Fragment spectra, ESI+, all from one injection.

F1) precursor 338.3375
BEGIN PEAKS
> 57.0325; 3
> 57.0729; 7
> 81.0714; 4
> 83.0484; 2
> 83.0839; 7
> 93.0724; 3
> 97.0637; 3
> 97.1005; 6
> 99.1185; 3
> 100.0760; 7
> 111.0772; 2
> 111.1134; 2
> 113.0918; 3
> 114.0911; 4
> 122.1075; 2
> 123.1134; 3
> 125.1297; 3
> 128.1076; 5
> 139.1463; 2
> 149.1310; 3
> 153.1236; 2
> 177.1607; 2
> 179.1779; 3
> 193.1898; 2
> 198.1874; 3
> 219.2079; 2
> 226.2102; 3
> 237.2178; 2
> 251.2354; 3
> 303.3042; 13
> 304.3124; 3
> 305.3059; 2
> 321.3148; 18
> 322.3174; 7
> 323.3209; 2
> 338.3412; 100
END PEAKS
Fragments: 321.3148 C22H41O+, 303.3042 C22H39+, 100.0760 C5H10NO+. A weak lead: FA 22:1 amide, C22H43NO, [M+H]+. Confidence 0.58. tR 3.6 min.

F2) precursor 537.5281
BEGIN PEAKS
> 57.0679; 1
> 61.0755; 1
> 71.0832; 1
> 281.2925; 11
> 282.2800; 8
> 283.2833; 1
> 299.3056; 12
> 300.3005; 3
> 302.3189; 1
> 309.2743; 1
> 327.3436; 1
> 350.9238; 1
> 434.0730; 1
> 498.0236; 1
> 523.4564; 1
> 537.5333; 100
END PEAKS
Fragments: 299.3056 C18H39N2O+, 282.2800 C18H36NO+, 281.2925 C18H37N2+, 61.0755 C2H9N2+. Likely N-[2-(hexadecanoylamino)ethyl]hexadecanamide, CCCCCCCCCCCCCCCC(=O)NCCNC(=O)CCCCCCCCCCCCCCC or a close isomer (C34H68N2O2, [M+H]+). Class: Fatty Acyls. Confidence 0.70. tR 3.6 min.
Possible structures for C34H68N2O2 [M+H]+ (probability): N-[2-(hexadecanoylamino)ethyl]hexadecanamide, CCCCCCCCCCCCCCCC(=O)NCCNC(=O)CCCCCCCCCCCCCCC (70%) | not listed (30%)

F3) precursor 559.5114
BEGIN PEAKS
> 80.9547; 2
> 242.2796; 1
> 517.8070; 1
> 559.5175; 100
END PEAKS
The ion is C34H68N2NaO2+. Another ion of the same compound would help confirm this. tR 3.5 min.

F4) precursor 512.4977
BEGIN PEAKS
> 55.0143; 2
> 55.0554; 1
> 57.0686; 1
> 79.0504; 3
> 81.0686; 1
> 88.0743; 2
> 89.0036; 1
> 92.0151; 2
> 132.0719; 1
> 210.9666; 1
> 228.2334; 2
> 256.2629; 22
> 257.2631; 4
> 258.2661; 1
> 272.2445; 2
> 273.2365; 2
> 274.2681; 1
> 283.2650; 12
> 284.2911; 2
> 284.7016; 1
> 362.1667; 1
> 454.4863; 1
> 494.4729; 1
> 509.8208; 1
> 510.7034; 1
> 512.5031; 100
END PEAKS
Ion formula probably C32H66NO3+. A better scan would help confirm this. Confidence 0.71. tR 3.5 min.

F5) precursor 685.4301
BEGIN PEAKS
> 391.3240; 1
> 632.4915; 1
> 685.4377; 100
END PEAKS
The ion is C42H63NaO4P+. Another ion of the same compound would help confirm this. tR 3.7 min.

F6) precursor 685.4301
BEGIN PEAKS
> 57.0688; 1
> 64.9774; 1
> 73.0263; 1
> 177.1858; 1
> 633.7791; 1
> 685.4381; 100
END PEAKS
The ion is C42H63NaO4P+. Another ion of the same compound would help confirm this. tR 3.7 min.

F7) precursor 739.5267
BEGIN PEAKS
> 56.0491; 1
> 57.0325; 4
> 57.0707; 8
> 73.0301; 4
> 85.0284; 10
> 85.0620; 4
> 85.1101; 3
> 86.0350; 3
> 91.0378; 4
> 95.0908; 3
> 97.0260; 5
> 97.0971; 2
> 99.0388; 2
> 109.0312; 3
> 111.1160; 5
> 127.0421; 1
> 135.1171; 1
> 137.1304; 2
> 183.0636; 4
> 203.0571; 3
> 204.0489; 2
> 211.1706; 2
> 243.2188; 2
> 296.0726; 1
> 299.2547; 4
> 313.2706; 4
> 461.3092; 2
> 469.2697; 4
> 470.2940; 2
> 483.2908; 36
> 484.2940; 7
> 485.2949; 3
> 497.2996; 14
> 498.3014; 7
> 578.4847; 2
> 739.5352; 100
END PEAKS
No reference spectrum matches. No confident formula. Low-mass fragments fit 111.1160 C8H15+, 91.0378 C3H7O3+, 85.0284 C4H5O2+, 57.0707 C4H9+, 57.0325 C3H5O+. tR 3.5 min.

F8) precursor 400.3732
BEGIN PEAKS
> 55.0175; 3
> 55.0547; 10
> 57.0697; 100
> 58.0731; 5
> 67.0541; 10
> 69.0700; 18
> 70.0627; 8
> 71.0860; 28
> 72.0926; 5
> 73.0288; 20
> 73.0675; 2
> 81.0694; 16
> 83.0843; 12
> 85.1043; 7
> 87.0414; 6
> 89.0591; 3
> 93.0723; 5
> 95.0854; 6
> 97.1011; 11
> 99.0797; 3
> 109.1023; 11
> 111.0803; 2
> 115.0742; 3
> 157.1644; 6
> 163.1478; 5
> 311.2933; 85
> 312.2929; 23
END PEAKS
Ion formula probably C24H50NO3+. A better scan would help confirm this. Confidence 0.88. tR 3.5 min.
Possible structures for C24H50NO3 [M]+ (probability): 2-hydroxyethyl-dimethyl-(2-octadecanoyloxyethyl)azanium, CCCCCCCCCCCCCCCCCC(=O)OCC[N+](C)(C)CCO (34%) | not listed (66%)

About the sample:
Species: Antarctic bacteria
MS platform: Agilent QTOF
Study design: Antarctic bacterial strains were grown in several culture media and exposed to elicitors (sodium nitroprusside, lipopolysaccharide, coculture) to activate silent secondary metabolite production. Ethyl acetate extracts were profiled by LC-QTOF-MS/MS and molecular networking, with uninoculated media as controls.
Run details: treatment: sodium nitroprusside (SNP)
Dataset: Genomic and metabolomic analysis of Antarctic bacteria revealed culture and elicitation conditions for the production of antimicrobial compounds
Tags: Metabolome, Antarctic, Bacteria
